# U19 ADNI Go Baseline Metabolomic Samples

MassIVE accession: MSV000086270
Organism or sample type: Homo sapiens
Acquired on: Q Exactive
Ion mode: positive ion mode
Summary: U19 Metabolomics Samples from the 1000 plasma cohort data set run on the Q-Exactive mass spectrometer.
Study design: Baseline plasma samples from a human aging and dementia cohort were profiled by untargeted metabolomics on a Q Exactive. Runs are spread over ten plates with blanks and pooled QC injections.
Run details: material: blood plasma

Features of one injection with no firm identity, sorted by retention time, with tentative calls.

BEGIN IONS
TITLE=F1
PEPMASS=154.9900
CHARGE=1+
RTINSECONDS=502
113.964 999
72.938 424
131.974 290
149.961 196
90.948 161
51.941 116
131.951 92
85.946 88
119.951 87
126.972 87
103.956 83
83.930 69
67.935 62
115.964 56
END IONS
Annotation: Reads as inorganic or metal-containing ion.

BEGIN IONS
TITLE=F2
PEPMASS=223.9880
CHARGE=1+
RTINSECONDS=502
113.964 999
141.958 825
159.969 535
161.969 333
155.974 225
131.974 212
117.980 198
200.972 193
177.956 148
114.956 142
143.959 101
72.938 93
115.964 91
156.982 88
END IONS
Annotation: Reads as inorganic or metal-containing ion.

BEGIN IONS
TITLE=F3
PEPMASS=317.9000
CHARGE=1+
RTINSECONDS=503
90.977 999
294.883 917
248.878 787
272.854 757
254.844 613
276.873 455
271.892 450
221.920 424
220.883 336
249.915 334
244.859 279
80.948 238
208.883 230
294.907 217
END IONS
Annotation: Reads as inorganic or metal-containing ion.
